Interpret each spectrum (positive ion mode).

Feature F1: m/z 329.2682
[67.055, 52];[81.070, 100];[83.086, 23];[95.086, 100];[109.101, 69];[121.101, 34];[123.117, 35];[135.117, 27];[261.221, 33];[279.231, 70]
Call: Ion C19H37O4+, likely [M+H]+ of C19H36O4; structure open. Elutes at 311 s.
Peak assignments: 279.231 = C18H31O2+; 261.221 = C18H29O+; 135.117 = C10H15+; 123.117 = C9H15+; 109.101 = C8H13+; 95.086 = C7H11+; 83.086 = C6H11+; 81.070 = C6H9+; 67.055 = C5H7+

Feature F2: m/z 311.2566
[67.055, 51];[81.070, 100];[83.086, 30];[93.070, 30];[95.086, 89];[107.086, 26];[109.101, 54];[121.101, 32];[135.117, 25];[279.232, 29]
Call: The ion is C19H35O3+. This scan alone may not settle the call. Elutes at 311 s.
Peak assignments: 279.232 = C18H31O2+; 135.117 = C10H15+; 109.101 = C8H13+; 107.086 = C8H11+; 95.086 = C7H11+; 93.070 = C7H9+; 83.086 = C6H11+; 81.070 = C6H9+; 67.055 = C5H7+

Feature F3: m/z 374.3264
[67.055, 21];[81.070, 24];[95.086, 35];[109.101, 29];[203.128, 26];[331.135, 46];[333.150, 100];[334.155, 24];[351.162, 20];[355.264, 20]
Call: Small ions: 109.101 C8H13+, 95.086 C7H11+, 81.070 C6H9+, 67.055 C5H7+. Elutes at 311 s.

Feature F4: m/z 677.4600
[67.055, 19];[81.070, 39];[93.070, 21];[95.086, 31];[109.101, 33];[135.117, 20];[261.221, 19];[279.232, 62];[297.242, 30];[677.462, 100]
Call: Small ions: 135.117 C10H15+, 109.101 C8H13+, 95.086 C7H11+, 93.070 C7H9+, 81.070 C6H9+, 67.055 C5H7+. Formula candidates: C39H65O9+ (95% of fragment height). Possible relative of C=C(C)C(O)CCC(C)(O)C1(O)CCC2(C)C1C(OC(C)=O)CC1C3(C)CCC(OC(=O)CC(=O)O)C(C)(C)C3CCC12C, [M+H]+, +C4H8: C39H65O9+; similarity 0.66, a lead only. Elutes at 312 s.

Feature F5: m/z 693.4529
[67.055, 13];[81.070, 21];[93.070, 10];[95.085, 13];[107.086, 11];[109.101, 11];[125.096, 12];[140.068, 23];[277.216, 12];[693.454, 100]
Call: Small ions: 109.101 C8H13+, 107.086 C8H11+, 95.085 C7H11+, 93.070 C7H9+, 81.070 C6H9+, 67.055 C5H7+. Elutes at 312 s.

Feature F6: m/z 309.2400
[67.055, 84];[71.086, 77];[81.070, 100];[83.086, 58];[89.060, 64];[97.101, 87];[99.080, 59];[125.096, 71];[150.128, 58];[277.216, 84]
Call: A weak lead: FA 18:3;O methyl ester, C19H32O3, [M+H]+. Elutes at 313 s.
Peak assignments: 277.216 = C18H29O2+; 125.096 = C8H13O+; 99.080 = C6H11O+; 97.101 = C7H13+; 83.086 = C6H11+; 81.070 = C6H9+; 71.086 = C5H11+; 67.055 = C5H7+

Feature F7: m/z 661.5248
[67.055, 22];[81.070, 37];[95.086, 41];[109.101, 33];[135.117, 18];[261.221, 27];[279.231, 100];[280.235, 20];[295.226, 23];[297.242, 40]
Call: Formula candidates: C37H73O9+ (95% of fragment height). If right, neutral C37H72O9, [M+H]+. Assuming C37H73O9+: assigned ions: 297.242 C18H33O3+, 295.226 C18H31O3+, 279.231 C18H31O2+, 261.221 C18H29O+, 135.117 C10H15+, 109.101 C8H13+, 95.086 C7H11+, 81.070 C6H9+, 67.055 C5H7+. Elutes at 313 s.

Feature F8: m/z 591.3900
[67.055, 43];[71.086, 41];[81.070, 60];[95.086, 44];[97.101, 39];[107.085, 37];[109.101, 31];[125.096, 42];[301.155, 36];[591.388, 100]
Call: Small ions: 109.101 C8H13+, 107.085 C8H11+, 97.101 C7H13+, 95.086 C7H11+, 81.070 C6H9+, 71.086 C5H11+, 67.055 C5H7+. Formula candidates: C34H55O8+ (95% of fragment height). Elutes at 314 s.

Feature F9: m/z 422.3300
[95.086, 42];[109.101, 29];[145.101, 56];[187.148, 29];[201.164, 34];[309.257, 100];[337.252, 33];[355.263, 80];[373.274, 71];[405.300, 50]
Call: [M+NH4]+ of C25H40O4; probably methyl (3alpha)-3-hydroxy-12-oxocholan-24-oate, COC(=O)CCC(C)C1CCC2C3CCC4CC(O)CCC4(C)C3CC(=O)C12C or a near isomer. Class: Steroids and steroid derivatives. Elutes at 315 s.
Peak assignments: 405.300 = C25H41O4+; 373.274 = C24H37O3+; 355.263 = C24H35O2+; 337.252 = C24H33O+; 309.257 = C23H33+; 201.164 = C15H21+; 187.148 = C14H19+; 145.101 = C11H13+; 109.101 = C8H13+; 95.086 = C7H11+
Structure candidates for C25H40O4 [M+NH4]+, most likely first: methyl (3alpha)-3-hydroxy-12-oxocholan-24-oate, COC(=O)CCC(C)C1CCC2C3CCC4CC(O)CCC4(C)C3CC(=O)C12C, p=0.35; COC1CCC2(C)C(CCC3C2CC(=O)C2(C)C(C(C)CCC(=O)O)CCC32)C1, p=0.09; COC(=O)CCC(C)C1CCC2C3CCC4CCCCC4(C)C3C(O)C(=O)C12C, p=0.03; other, p=0.53

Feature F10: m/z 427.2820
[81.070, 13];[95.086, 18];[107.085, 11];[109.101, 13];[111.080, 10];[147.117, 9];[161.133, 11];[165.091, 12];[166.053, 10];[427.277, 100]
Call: Small ions: 161.133 C12H17+, 147.117 C11H15+, 109.101 C8H13+, 107.085 C8H11+, 95.086 C7H11+, 81.070 C6H9+. Elutes at 315 s.

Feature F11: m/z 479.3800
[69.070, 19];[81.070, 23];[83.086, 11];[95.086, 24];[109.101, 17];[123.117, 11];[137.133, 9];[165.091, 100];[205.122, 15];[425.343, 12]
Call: Small ions: 137.133 C10H17+, 123.117 C9H15+, 109.101 C8H13+, 95.086 C7H11+, 83.086 C6H11+, 81.070 C6H9+, 69.070 C5H9+. Elutes at 316 s.

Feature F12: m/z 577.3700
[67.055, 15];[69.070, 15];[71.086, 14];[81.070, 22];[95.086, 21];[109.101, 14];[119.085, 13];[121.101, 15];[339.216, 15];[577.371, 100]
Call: [M+K]+ of C28H58O9; a weak lead is Octaethylene glycol monododecyl ether, CCCCCCCCCCCCOCCOCCOCCOCCOCCOCCOCCOCCO or something close to it. This ion alone may not settle the call. Elutes at 317 s.
Peak assignments: 577.371 = C28H58KO9+ (precursor); 119.085 = C9H11+; 109.101 = C8H13+; 95.086 = C7H11+; 81.070 = C6H9+; 71.086 = C5H11+; 69.070 = C5H9+; 67.055 = C5H7+

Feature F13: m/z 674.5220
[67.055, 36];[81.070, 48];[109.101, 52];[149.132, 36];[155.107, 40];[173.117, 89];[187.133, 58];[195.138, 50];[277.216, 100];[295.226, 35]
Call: Small ions: 149.132 C11H17+, 109.101 C8H13+, 81.070 C6H9+, 67.055 C5H7+. Formula candidates: C37H72NO9+ (100% of fragment height). Elutes at 317 s.

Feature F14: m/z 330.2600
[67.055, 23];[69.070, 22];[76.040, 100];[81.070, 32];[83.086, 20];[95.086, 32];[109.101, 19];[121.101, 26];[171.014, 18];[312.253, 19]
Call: Small ions: 109.101 C8H13+, 95.086 C7H11+, 83.086 C6H11+, 81.070 C6H9+, 76.040 C2H6NO2+, 69.070 C5H9+, 67.055 C5H7+. Elutes at 317 s.

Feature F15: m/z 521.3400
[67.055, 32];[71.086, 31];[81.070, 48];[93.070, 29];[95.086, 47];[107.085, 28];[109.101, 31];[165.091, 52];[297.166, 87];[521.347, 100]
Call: Small ions: 109.101 C8H13+, 107.085 C8H11+, 95.086 C7H11+, 93.070 C7H9+, 81.070 C6H9+, 71.086 C5H11+, 67.055 C5H7+. Elutes at 318 s.

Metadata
Species: Mus musculus
Instrument: Q Exactive
Preparation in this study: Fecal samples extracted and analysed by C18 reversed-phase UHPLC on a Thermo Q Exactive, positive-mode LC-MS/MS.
Material: feces
Treatment: sleep disruption
Latitude and longitude as deposited: 42.06 N, 87.67 W
Medium: regular chow diet
Time: before sleep disruption
Strain: C57BL/6N
Method: C18 RP UHPLC, Q Exactive, positive mode
Dataset: ONR MouseStudy
MassIVE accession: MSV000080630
